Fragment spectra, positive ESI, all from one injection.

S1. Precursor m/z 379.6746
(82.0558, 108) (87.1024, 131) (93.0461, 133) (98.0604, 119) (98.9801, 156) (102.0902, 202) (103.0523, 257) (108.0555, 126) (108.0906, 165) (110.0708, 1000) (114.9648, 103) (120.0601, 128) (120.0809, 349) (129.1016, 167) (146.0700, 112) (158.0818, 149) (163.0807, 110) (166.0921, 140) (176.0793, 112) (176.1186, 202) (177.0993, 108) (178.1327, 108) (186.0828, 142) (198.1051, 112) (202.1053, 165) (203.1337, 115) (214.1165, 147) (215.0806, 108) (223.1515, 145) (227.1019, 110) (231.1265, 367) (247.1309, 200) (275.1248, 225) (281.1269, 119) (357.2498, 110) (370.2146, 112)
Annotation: By mass alone: 98.0604 C5H8NO+. No formula scored well. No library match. Retention time: 388 s.

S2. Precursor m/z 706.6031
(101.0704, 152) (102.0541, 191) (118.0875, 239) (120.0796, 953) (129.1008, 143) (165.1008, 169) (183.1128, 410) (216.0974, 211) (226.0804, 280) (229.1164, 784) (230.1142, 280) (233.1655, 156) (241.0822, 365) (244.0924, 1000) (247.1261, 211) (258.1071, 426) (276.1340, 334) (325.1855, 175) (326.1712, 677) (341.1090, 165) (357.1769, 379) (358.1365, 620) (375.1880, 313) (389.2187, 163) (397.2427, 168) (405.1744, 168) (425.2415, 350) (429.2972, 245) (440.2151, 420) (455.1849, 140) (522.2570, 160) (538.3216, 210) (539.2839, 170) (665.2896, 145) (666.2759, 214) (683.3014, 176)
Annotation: By mass alone: 102.0541 C4H8NO2+, 101.0704 C4H9N2O+. No formula scored well. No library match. Retention time: 393 s.

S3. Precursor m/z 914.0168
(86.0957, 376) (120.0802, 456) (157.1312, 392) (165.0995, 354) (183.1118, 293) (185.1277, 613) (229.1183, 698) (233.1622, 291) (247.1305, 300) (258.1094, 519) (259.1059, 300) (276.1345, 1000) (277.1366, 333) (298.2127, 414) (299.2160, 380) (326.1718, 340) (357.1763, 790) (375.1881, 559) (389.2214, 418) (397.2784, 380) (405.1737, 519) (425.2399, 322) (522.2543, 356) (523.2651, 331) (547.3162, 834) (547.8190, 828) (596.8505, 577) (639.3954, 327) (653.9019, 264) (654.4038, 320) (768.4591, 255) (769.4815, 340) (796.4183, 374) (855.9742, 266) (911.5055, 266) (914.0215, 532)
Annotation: By mass alone: 86.0957 C5H12N+. Commonly read as 86.0957 (leucine or isoleucine immonium), though other structures fit. No formula scored well. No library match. Retention time: 394 s.

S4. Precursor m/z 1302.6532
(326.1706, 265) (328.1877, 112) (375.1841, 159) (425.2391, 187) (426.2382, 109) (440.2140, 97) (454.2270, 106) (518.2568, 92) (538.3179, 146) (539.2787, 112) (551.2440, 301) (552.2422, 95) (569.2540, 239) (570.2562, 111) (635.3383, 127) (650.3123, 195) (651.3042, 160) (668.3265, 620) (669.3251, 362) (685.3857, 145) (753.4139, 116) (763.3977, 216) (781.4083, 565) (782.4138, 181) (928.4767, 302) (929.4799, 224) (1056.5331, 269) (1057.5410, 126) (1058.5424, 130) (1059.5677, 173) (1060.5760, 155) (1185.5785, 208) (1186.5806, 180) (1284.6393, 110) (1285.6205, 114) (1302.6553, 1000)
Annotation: Mass differences fit NH3 to 1285.6205, H2O to 1284.6393. No formula scored well. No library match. Retention time: 396 s.

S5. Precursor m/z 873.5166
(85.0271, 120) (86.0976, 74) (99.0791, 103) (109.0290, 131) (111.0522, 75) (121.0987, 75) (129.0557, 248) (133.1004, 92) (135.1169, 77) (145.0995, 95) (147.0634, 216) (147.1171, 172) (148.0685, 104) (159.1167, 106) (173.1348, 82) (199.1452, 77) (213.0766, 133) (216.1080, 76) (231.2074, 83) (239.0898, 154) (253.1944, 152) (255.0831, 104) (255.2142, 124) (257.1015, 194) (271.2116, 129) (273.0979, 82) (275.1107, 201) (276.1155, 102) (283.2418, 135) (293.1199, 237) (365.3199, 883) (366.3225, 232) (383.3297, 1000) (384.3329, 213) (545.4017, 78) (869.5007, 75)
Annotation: Tentative composition C45H77O16+. Class: Steroids and steroid derivatives. Confidence 0.81. Retention time: 399 s.
Peak formulas, by exact mass: 85.0271 = C4H5O2+; 99.0791 = C6H11O+; 109.0290 = C6H5O2+; 133.1004 = C10H13+; 135.1169 = C10H15+; 145.0995 = C11H13+; 147.1171 = C11H15+; 159.1167 = C12H15+; 213.0766 = C10H13O5+; 239.0898 = C12H15O5+; 253.1944 = C19H25+; 257.1015 = C12H17O6+; 273.0979 = C12H17O7+; 275.1107 = C12H19O7+; 276.1155 = C19H16O2+•; 283.2418 = C21H31+; 293.1199 = C12H21O8+; 365.3199 = C27H41+; 383.3297 = C27H43O+; 545.4017 = C30H57O8+

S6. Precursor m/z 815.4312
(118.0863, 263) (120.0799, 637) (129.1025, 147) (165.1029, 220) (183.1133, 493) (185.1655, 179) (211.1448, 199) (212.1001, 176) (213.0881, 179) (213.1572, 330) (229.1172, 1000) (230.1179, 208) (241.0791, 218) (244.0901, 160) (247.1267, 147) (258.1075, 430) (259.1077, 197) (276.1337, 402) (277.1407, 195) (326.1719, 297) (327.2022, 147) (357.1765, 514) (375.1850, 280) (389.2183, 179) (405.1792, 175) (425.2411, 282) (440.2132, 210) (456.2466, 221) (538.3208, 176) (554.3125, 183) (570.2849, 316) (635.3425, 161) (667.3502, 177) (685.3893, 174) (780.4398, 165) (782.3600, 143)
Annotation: By mass alone: 118.0863 C5H12NO2+. No formula scored well. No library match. Retention time: 407 s.

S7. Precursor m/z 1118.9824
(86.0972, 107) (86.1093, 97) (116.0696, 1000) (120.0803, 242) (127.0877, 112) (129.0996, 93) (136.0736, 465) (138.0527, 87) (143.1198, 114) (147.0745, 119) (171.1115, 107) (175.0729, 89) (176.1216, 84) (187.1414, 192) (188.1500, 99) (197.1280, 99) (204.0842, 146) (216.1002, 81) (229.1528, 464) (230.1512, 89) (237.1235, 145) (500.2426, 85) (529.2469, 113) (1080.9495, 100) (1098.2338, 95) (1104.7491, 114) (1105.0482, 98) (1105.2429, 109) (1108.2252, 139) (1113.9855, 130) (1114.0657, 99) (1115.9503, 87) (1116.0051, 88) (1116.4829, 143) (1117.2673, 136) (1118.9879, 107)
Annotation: By mass alone: 116.0696 C5H10NO2+, 86.0972 C5H12N+. No formula scored well. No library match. Retention time: 409 s.

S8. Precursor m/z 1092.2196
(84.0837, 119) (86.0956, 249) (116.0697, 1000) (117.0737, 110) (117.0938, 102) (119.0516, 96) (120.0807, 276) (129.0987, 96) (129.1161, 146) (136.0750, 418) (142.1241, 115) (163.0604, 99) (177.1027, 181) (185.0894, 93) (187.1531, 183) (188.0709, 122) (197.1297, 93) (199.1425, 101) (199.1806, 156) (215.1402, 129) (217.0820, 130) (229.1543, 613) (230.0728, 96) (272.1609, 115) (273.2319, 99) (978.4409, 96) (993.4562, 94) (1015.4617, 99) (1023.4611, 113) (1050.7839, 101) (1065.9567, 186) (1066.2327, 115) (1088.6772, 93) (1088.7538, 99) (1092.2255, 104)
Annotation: By mass alone: 116.0697 C5H10NO2+, 86.0956 C5H12N+. Commonly read as 86.0956 (leucine or isoleucine immonium), though other structures fit. No formula scored well. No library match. Retention time: 411 s.

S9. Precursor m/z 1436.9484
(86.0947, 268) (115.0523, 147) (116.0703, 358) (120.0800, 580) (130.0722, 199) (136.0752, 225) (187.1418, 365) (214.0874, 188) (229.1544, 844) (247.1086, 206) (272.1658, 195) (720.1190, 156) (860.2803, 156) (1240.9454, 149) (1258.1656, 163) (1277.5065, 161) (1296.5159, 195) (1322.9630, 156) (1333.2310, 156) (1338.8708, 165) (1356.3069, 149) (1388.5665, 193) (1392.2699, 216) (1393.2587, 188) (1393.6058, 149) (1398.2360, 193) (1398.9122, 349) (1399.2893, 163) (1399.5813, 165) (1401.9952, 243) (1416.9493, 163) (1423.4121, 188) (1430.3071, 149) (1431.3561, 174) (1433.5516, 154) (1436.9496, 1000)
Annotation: By mass alone: 116.0703 C5H10NO2+. No formula scored well. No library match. Retention time: 412 s.

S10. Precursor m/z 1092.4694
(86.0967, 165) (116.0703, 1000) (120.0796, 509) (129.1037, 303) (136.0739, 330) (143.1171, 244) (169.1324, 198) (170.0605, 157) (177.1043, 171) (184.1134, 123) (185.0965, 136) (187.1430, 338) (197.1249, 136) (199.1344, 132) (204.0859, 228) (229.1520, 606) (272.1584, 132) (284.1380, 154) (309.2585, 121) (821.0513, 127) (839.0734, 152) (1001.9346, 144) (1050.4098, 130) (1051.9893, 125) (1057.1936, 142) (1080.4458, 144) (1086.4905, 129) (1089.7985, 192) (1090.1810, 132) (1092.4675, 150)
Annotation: By mass alone: 116.0703 C5H10NO2+, 86.0967 C5H12N+. Commonly read as 86.0967 (leucine or isoleucine immonium), though other structures fit. No formula scored well. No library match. Retention time: 412 s.

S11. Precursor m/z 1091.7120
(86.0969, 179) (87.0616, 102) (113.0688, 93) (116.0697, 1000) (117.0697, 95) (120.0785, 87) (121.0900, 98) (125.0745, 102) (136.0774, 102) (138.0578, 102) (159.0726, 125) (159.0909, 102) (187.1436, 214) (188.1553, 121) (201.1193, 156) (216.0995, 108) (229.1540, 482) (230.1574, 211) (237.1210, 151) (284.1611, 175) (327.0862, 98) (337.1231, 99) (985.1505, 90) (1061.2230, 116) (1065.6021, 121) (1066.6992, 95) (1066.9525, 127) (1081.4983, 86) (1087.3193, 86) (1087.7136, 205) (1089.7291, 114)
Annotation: By mass alone: 159.0909 C10H11N2+, 117.0697 C9H9+, 116.0697 C5H10NO2+, 86.0969 C5H12N+. Commonly read as 86.0969 (leucine or isoleucine immonium), though other structures fit. No formula scored well. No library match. Retention time: 412 s.

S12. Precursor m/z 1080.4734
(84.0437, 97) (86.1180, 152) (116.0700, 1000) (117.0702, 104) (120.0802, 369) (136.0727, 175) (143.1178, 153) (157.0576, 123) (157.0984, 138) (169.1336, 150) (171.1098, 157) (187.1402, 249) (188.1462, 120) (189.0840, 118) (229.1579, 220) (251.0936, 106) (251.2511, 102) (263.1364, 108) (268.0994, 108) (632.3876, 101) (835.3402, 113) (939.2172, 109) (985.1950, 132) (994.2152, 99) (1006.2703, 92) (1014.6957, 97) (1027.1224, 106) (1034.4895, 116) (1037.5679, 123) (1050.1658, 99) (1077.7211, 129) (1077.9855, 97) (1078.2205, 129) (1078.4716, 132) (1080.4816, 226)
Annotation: By mass alone: 117.0702 C9H9+, 116.0700 C5H10NO2+, 84.0437 C4H6NO+. No formula scored well. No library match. Retention time: 452 s.

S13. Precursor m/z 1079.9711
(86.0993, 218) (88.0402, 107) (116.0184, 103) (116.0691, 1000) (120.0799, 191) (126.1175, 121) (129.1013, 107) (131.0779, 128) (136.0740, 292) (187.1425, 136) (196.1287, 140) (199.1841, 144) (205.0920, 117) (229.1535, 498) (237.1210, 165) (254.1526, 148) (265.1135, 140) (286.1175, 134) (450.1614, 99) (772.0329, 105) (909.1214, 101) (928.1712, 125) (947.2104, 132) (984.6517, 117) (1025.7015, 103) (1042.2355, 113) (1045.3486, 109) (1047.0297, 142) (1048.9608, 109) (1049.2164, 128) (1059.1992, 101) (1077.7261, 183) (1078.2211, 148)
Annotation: By mass alone: 116.0691 C5H10NO2+, 88.0402 C3H6NO2+. No formula scored well. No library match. Retention time: 453 s.

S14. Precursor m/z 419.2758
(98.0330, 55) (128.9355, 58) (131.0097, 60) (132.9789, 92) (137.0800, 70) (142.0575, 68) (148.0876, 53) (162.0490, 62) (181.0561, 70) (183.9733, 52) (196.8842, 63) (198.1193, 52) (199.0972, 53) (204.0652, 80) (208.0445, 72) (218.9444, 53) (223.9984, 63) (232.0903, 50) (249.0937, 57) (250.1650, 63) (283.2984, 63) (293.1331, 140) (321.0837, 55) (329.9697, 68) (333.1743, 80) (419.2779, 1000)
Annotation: Tentative composition C23H40NaO5+. Another ion of the same compound would help confirm this. Retention time: 576 s.

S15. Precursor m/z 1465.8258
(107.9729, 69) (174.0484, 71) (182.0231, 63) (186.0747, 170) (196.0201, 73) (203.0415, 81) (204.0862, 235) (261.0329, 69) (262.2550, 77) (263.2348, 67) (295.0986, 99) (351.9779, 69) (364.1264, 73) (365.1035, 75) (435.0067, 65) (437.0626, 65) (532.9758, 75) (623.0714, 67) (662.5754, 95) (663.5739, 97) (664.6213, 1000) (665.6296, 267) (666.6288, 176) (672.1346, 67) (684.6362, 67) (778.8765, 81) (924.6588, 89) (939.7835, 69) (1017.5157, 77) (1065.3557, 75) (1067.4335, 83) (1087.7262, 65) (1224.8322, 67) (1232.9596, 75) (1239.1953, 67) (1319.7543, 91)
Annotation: Tentative composition C72H125N2O26S+. Some main peaks are unassigned, so the spectrum may be mixed. Retention time: 582 s.

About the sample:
Source: Solanum tuberosum
Instrument: maXis Impact
Preparation in this study: Potato samples processed by six cooking methods, extracted, 5 ul injected on C18 reversed-phase UHPLC, Bruker maXis Impact, positive-mode LC-MS/MS.
Study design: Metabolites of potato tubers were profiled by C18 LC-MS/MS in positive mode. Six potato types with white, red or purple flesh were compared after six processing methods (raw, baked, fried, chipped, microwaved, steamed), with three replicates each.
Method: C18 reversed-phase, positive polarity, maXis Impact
Treatment: Steamed
Strain: Atlantic
Material: potato tuber
Flesh color: White
Title: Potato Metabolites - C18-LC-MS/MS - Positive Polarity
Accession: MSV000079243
